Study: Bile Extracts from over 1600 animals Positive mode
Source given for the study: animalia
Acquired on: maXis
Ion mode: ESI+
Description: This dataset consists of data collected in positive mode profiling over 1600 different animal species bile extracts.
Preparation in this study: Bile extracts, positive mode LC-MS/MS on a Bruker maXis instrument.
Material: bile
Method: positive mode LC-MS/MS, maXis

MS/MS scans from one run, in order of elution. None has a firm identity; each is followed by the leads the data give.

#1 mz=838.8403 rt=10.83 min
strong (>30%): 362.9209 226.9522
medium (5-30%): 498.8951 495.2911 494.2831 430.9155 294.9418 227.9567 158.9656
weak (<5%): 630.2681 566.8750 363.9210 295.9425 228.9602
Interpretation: Probably not a sample metabolite as such: salt cluster ion, C12H8O20F6Na11+. Estimated probability 0.89.

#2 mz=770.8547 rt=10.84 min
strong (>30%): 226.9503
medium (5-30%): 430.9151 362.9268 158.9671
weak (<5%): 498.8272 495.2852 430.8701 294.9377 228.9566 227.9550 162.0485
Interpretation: Probably not a sample metabolite as such: salt cluster ion, C11H7O18F6Na10+. Estimated probability 0.90.

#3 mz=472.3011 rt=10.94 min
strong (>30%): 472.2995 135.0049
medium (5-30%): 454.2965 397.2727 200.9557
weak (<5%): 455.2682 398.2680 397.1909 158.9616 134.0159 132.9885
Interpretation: Mass differences fit H2O to 454.2965, C2H5NO2 to 397.2727.

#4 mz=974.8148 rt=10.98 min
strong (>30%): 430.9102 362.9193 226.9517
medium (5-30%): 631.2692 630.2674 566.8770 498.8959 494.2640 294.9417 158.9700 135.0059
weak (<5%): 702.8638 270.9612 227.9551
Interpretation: Probably not a sample metabolite as such: salt cluster ion, C14H14O28Na15+. Estimated probability 0.67.

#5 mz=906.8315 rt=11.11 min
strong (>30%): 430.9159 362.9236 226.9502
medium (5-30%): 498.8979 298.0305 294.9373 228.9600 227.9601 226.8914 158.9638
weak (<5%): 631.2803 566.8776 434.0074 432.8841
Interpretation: Probably not a sample metabolite as such: salt cluster ion, C13H13O26Na14+. A better scan would help confirm this. Estimated probability 0.88.

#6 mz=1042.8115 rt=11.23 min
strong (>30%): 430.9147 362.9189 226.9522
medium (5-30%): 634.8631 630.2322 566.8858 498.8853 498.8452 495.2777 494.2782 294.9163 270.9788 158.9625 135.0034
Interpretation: Best ion formula, uncertain: C64H109NNaO8+. This ion alone may not settle the call. Some main peaks are unassigned, so the spectrum may be mixed.

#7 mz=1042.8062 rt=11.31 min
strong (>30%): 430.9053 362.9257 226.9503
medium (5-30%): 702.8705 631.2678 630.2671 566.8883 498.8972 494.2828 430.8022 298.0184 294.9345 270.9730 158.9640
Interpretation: Probably not a sample metabolite as such: salt cluster ion, C15H13O28F3Na15+. A better scan would help confirm this. Estimated probability 0.68.

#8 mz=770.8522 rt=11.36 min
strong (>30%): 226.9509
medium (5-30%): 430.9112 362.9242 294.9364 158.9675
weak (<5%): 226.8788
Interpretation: Probably not a sample metabolite as such: salt cluster ion, C11H7O18F6Na10+. Estimated probability 0.90.

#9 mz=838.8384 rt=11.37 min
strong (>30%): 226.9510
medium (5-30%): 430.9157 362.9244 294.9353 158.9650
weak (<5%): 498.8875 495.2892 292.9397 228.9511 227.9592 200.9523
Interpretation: Probably not a sample metabolite as such: salt cluster ion, C12H8O20F6Na11+. Estimated probability 0.89.

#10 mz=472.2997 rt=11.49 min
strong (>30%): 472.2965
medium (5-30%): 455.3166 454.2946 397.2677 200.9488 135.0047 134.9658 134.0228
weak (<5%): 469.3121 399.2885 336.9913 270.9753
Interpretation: Mass differences fit H2O to 454.2946, C2H5NO2 to 397.2677.

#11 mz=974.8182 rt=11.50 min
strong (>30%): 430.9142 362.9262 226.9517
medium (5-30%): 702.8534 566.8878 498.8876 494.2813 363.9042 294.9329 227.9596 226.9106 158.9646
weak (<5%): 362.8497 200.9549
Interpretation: Best ion formula, uncertain: C63H108NO6+. A better scan would help confirm this. Some main peaks are unassigned, so the spectrum may be mixed.

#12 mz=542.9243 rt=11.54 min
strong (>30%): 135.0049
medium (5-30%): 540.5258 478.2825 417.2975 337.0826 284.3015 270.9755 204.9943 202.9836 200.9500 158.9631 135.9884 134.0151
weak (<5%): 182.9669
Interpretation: Reads as inorganic or metal-containing ion. A better scan would help confirm this. Estimated probability 0.76.

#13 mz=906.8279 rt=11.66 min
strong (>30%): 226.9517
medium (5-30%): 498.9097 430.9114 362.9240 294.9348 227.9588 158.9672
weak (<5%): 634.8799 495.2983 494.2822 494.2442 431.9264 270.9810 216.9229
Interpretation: Probably not a sample metabolite as such: salt cluster ion, C13H13O26Na14+. Estimated probability 0.90.

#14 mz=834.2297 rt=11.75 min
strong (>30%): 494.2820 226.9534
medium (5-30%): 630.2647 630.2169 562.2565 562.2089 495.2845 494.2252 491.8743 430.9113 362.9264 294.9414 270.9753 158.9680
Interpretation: Reads as siloxane background ion. A better scan would help confirm this. Estimated probability 0.82.

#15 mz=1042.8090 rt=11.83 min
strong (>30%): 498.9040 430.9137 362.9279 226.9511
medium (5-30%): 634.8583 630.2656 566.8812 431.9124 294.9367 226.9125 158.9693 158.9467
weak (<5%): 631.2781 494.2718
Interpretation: Probably not a sample metabolite as such: salt cluster ion, C15H11O26F6Na14+. Estimated probability 0.94.

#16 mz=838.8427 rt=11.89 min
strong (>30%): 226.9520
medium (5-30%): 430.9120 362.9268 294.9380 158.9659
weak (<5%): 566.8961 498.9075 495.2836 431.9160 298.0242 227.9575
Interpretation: Probably not a sample metabolite as such: salt cluster ion, C12H8O20F6Na11+. Estimated probability 0.89.

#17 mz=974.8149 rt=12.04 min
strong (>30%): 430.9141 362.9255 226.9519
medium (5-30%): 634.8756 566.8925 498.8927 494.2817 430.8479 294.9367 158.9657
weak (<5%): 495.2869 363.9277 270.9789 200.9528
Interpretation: Best ion formula, uncertain: C63H108NO6+. A better scan would help confirm this. Some main peaks are unassigned, so the spectrum may be mixed.

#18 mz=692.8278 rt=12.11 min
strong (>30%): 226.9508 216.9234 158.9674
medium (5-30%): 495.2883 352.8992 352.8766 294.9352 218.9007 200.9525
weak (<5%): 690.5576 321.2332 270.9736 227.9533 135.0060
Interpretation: Reads as inorganic or metal-containing ion. Estimated probability 0.80.

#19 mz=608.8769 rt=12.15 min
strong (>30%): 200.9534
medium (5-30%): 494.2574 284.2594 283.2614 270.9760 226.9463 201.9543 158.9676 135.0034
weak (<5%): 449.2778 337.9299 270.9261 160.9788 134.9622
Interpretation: Reads as inorganic or metal-containing ion. Estimated probability 0.80.
